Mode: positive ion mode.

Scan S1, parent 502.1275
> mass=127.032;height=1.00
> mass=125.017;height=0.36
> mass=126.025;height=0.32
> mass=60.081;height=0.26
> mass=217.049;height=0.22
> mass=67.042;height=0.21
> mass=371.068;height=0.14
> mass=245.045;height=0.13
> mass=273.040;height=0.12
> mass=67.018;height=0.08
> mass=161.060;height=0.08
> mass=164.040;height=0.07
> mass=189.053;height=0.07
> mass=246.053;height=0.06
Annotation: By mass alone: 67.018 C4H3O+, 60.081 C3H10N+. Formula: undetermined. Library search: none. tR 1.8 min.

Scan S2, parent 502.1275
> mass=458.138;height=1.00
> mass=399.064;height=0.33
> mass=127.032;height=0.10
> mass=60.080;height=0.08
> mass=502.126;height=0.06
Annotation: Neutral losses: CO2 to 458.138. By mass alone: 60.080 C3H10N+. Formula: undetermined. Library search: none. tR 1.9 min.

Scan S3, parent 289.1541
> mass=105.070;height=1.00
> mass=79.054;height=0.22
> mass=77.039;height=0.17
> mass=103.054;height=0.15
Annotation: Likely formula C16H20N2O3 ([M+H]+, ion C16H21N2O3+). tR 1.9 min.
Assigned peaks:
m/z 77.039 C6H5+
m/z 79.054 C6H7+
m/z 103.054 C8H7+ loss of C8H14N2O3
m/z 105.070 C8H9+ loss of C8H12N2O3

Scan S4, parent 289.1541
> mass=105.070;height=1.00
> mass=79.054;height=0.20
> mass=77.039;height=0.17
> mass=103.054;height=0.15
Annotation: Likely formula C16H20N2O3 ([M+H]+, ion C16H21N2O3+). tR 1.9 min.
Assigned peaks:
m/z 77.039 C6H5+
m/z 79.054 C6H7+
m/z 103.054 C8H7+ loss of C8H14N2O3
m/z 105.070 C8H9+ loss of C8H12N2O3

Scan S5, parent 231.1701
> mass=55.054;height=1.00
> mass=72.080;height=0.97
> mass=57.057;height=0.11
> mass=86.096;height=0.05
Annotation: [M+H]+ of C11H22N2O3; a weak lead is Valylleucine, CC(C)CC(NC(=O)C(N)C(C)C)C(=O)O or something close to it. Likely class: Carboxylic acids and derivatives. tR 1.9 min.
Structure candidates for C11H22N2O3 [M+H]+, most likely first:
60% Valylleucine, CC(C)CC(NC(=O)C(N)C(C)C)C(=O)O
4% ValylIsoleucine, CCC(C)C(NC(=O)C(N)C(C)C)C(=O)O
36% not listed
Assigned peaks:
m/z 55.054 C4H7+ loss of C7H16N2O3
m/z 72.080 C4H10N+ loss of C7H13NO3
m/z 86.096 C5H12N+ loss of C6H11NO3

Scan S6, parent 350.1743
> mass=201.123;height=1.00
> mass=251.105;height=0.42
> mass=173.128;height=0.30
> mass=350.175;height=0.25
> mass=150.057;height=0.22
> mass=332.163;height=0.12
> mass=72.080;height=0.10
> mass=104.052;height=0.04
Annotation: [M+H]+ of C14H27N3O5S; a weak lead is Val-Thr-Met, CSCCC(NC(=O)C(NC(=O)C(N)C(C)C)C(C)O)C(=O)O or something close to it. tR 2.0 min.
Structure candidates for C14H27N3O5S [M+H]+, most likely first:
35% Val-Thr-Met, CSCCC(NC(=O)C(NC(=O)C(N)C(C)C)C(C)O)C(=O)O
65% not listed
Assigned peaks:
m/z 72.080 C4H10N+
m/z 104.052 C4H10NS+
m/z 150.057 C5H12NO2S+
m/z 173.128 C8H17N2O2+ loss of C6H11NO3S
m/z 201.123 C9H17N2O3+ loss of C5H11NO2S
m/z 251.105 C9H19N2O4S+ loss of C5H9NO
m/z 332.163 C14H26N3O4S+ loss of H2O
m/z 350.175 C14H28N3O5S+ (precursor)

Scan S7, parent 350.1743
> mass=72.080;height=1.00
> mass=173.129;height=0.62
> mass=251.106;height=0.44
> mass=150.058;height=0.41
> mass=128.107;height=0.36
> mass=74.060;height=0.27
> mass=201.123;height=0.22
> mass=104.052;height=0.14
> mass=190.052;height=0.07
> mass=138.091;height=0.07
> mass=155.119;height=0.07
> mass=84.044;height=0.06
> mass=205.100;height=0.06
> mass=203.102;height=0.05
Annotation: [M+H]+ of C14H27N3O5S; a weak lead is Val-Thr-Met, CSCCC(NC(=O)C(NC(=O)C(N)C(C)C)C(C)O)C(=O)O or something close to it. Likely class: Polypeptides. tR 2.0 min.
Structure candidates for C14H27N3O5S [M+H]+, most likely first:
36% Val-Thr-Met, CSCCC(NC(=O)C(NC(=O)C(N)C(C)C)C(C)O)C(=O)O
64% not listed
Assigned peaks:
m/z 72.080 C4H10N+
m/z 74.060 C3H8NO+
m/z 84.044 C4H6NO+
m/z 104.052 C4H10NS+
m/z 128.107 C7H14NO+
m/z 138.091 C8H12NO+
m/z 150.058 C5H12NO2S+
m/z 155.119 C8H15N2O+ loss of C6H13NO4S
m/z 173.129 C8H17N2O2+ loss of C6H11NO3S
m/z 201.123 C9H17N2O3+ loss of C5H11NO2S
m/z 203.102 C8H15N2O4+ loss of C6H13NOS
m/z 205.100 C8H17N2O2S+ loss of C6H11NO3
m/z 251.106 C9H19N2O4S+ loss of C5H9NO

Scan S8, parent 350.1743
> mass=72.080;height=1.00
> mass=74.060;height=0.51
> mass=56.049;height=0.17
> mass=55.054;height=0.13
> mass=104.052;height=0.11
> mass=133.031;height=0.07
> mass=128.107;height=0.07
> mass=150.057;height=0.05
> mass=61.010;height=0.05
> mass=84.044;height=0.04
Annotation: [M+H]+ of C14H27N3O5S; a weak lead is Val-Thr-Met, CSCCC(NC(=O)C(NC(=O)C(N)C(C)C)C(C)O)C(=O)O or something close to it. tR 2.0 min.
Structure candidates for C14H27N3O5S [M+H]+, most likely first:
38% Val-Thr-Met, CSCCC(NC(=O)C(NC(=O)C(N)C(C)C)C(C)O)C(=O)O
62% not listed
Assigned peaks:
m/z 55.054 C4H7+
m/z 56.049 C3H6N+
m/z 61.010 C2H5S+
m/z 72.080 C4H10N+
m/z 74.060 C3H8NO+
m/z 84.044 C4H6NO+
m/z 104.052 C4H10NS+
m/z 128.107 C7H14NO+
m/z 133.031 C5H9O2S+

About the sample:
Organism or sample type: Penicillium atrosanguineum
Mass spectrometer: 6545 Q-TOF LC/MS
Preparation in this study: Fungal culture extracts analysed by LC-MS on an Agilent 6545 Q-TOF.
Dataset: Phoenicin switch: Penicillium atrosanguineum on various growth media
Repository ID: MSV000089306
